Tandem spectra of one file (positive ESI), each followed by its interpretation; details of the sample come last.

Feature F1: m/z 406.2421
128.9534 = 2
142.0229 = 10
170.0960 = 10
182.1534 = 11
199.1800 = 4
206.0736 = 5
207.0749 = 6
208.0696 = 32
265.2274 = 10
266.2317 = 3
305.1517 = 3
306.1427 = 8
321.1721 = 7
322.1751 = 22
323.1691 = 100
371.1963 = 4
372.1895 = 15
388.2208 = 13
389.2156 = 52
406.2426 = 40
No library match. No confident formula. Neutral losses: NH3 to 389.2156. Low-mass fragments fit 170.0960 C12H12N+. tR 7.7 min.

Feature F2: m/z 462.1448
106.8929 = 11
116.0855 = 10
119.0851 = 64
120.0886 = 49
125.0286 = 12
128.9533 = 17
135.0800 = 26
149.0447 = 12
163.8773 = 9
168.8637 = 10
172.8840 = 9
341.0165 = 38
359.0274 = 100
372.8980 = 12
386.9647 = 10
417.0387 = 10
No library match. No confident formula. Low-mass fragments fit 135.0800 C9H11O+, 119.0851 C9H11+. tR 7.8 min.

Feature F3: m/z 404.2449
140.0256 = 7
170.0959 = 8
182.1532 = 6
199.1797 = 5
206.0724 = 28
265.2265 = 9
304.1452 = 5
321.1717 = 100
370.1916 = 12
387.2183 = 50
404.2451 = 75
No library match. Formula candidates: C23H35ClN3O+ 0.45. Neutral losses: NH3 to 387.2183. Low-mass fragments fit 170.0959 C12H12N+. tR 7.9 min.

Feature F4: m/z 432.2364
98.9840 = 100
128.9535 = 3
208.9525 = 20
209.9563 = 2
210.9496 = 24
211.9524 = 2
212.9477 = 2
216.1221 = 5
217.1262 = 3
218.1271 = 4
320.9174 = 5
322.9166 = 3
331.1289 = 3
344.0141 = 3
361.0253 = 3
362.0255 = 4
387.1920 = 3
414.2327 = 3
Best ion formula, uncertain: C24H34NO6+. A better scan would help confirm this. Some main peaks are unassigned, so the spectrum may be mixed. tR 8.2 min.

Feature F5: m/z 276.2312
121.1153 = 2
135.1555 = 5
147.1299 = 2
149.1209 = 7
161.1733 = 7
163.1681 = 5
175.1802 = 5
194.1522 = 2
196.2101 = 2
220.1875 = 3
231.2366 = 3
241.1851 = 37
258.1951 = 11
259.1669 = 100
Composition C18H30NO+; not identified further. A better scan would help confirm this. Some main peaks are unassigned, so the spectrum may be mixed. tR 8.4 min.

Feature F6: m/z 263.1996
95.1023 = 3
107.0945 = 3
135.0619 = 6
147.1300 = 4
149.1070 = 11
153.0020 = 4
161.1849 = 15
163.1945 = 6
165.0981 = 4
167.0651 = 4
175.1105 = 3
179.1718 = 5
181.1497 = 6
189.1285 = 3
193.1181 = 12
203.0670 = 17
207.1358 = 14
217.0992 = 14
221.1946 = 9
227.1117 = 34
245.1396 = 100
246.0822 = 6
Composition C17H27O2+; not identified further. A better scan would help confirm this. Some main peaks are unassigned, so the spectrum may be mixed. tR 8.4 min.

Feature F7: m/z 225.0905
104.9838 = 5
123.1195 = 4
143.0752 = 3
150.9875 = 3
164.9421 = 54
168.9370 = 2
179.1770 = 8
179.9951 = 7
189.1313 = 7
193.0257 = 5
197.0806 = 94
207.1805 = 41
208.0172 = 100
Best ion formula, uncertain: C15H13O2+. A better scan would help confirm this. Some main peaks are unassigned, so the spectrum may be mixed. tR 8.6 min.

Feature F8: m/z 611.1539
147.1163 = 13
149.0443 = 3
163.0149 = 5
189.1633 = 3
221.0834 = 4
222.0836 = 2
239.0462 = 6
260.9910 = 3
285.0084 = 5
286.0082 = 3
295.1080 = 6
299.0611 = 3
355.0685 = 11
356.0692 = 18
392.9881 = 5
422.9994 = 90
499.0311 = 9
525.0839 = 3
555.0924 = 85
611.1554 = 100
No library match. No confident formula. Neutral losses: C4H8 to 555.0924. Low-mass fragments fit 147.1163 C11H15+. tR 8.8 min.

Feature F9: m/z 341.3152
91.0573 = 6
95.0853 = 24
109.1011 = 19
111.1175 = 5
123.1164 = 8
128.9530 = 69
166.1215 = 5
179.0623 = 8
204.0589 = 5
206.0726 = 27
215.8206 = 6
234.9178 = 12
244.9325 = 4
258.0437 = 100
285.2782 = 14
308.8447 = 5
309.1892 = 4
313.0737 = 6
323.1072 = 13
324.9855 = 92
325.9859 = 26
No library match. No confident formula. Low-mass fragments fit 123.1164 C9H15+, 109.1011 C8H13+, 95.0853 C7H11+. tR 8.9 min.

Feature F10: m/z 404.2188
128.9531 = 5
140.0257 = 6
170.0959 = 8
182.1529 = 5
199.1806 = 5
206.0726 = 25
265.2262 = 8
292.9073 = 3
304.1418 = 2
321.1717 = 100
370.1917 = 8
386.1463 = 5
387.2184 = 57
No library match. Formula candidates: C18H34N3O5S+ 0.22. Low-mass fragments fit 170.0959 C12H12N+. tR 9.0 min.

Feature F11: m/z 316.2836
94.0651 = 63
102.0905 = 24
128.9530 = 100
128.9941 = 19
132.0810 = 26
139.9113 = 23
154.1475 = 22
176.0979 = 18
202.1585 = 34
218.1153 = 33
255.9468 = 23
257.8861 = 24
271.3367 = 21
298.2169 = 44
Best ion formula, uncertain: C18H38NO3+. tR 9.0 min.

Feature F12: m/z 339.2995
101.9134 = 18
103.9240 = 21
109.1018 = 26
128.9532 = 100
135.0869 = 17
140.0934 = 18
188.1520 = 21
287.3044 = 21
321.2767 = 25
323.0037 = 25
Best ion formula, uncertain: C20H39N2O2+. A better scan would help confirm this. tR 9.0 min.

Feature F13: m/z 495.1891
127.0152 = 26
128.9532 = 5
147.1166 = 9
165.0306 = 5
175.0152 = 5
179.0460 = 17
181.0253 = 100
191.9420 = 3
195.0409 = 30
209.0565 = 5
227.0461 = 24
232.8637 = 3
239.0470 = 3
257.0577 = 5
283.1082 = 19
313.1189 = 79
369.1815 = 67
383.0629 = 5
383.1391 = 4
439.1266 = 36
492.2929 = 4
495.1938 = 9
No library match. Formula candidates: C21H37O9P2+ 0.69. If right, neutral C21H36O9P2, [M+H]+. If C21H37O9P2+: fragment formulas: 439.1266 C17H29O9P2+, 383.1391 C15H29O7P2+, 383.0629 C13H21O9P2+, 369.1815 C19H30O5P+, 313.1189 C15H22O5P+, 283.1082 C14H20O4P+, 257.0577 C11H14O5P+, 227.0461 C10H12O4P+, 209.0565 C7H14O5P+, 195.0409 C6H12O5P+, 181.0253 C5H10O5P+, 179.0460 C6H12O4P+, 175.0152 C6H8O4P+, 165.0306 C5H10O4P+, 147.1166 C11H15+, 127.0152 C2H8O4P+. Neutral losses: C4H8 to 439.1266. tR 9.3 min.

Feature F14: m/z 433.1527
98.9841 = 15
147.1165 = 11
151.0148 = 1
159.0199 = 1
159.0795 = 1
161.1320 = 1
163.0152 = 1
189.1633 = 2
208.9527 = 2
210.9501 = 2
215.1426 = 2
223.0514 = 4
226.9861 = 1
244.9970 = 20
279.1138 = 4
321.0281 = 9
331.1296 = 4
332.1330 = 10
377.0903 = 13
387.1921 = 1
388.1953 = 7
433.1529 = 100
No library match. No confident formula. Neutral losses: C4H8 to 377.0903. Low-mass fragments fit 161.1320 C12H17+, 147.1165 C11H15+. tR 9.3 min.

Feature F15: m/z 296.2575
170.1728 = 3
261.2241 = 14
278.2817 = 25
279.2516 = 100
Best ion formula, uncertain: C18H34NO2+. A better scan would help confirm this. Some main peaks are unassigned, so the spectrum may be mixed. tR 9.4 min.

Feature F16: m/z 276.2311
125.1686 = 3
161.1997 = 10
173.1409 = 4
175.0874 = 5
176.0620 = 10
177.1395 = 2
187.0201 = 5
189.1968 = 4
190.2160 = 4
193.1134 = 3
196.2236 = 4
200.2396 = 9
229.9527 = 3
231.2494 = 2
241.0144 = 34
259.2287 = 100 = C18H29N+•
260.0800 = 15
[M+H]+ of C18H29NO; best candidate, uncertain: CC(C)(C)c1cc(C(C)(C)C)c(N=O)c(C(C)(C)C)c1. Confidence 0.59. tR 9.6 min.
Structure candidates for C18H29NO [M+H]+, most likely first: CC(C)(C)c1cc(C(C)(C)C)c(N=O)c(C(C)(C)C)c1: 59%; something else: 41%

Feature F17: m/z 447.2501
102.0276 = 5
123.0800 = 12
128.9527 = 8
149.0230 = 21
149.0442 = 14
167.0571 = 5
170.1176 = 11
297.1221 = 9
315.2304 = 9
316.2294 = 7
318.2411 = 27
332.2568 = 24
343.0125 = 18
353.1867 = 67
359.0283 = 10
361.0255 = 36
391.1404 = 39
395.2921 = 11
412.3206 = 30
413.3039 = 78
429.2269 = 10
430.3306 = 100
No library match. No confident formula. Low-mass fragments fit 170.1176 C9H16NO2+, 123.0800 C8H11O+. tR 9.7 min.

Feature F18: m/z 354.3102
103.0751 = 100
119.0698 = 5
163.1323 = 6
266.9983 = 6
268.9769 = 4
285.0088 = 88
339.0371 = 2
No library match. No confident formula. Low-mass fragments fit 103.0751 C5H11O2+. tR 9.9 min.

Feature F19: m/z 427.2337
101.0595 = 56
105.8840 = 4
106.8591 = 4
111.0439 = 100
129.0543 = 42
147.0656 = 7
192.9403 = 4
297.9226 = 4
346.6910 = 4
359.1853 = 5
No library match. No confident formula. Low-mass fragments fit 129.0543 C6H9O3+, 111.0439 C6H7O2+, 101.0595 C5H9O2+. tR 10.2 min.

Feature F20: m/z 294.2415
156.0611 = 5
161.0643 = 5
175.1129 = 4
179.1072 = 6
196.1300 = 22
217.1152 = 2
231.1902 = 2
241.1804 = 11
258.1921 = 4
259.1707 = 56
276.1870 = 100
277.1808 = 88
Composition C18H32NO2+; not identified further. A better scan would help confirm this. Some main peaks are unassigned, so the spectrum may be mixed. tR 10.3 min.

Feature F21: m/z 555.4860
261.1762 = 2
278.2015 = 16 = C21H26+•
503.4356 = 5 = C35H55N2+ loss of CH8O2
510.3706 = 2
520.4574 = 20
521.5322 = 22
522.4378 = 4
537.3388 = 3
538.4856 = 100 = C36H62N2O+•
539.5067 = 10
[M+H]+ of C36H62N2O2; a weak lead is N-[2-(5-hydroxy-1H-indol-3-yl)ethyl]hexacosanamide, CCCCCCCCCCCCCCCCCCCCCCCCCC(=O)NCCc1c[nH]c2ccc(O)cc12 or something close to it. A better scan would help confirm this. Confidence 0.50. tR 10.4 min.
Structure candidates for C36H62N2O2 [M+H]+, most likely first: N-[2-(5-hydroxy-1H-indol-3-yl)ethyl]hexacosanamide, CCCCCCCCCCCCCCCCCCCCCCCCCC(=O)NCCc1c[nH]c2ccc(O)cc12: 31%; something else: 69%

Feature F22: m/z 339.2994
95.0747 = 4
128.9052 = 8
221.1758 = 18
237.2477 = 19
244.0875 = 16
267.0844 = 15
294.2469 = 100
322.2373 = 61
Composition C20H39N2O2+; not identified further. A better scan would help confirm this. Some main peaks are unassigned, so the spectrum may be mixed. tR 10.6 min.

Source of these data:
Sample origin: Mus musculus
Acquired on: LTQ Orbitrap Velos
Treatment: mock (PBS)
Material: brain cortex
Method: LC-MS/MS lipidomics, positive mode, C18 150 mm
Extract: MPLEx chloroform/methanol, lipid phase
Strain: C57BL/6J
Time: 2 days
Study: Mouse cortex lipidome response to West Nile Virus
Tags: omics, lipidomics, WNV
Repository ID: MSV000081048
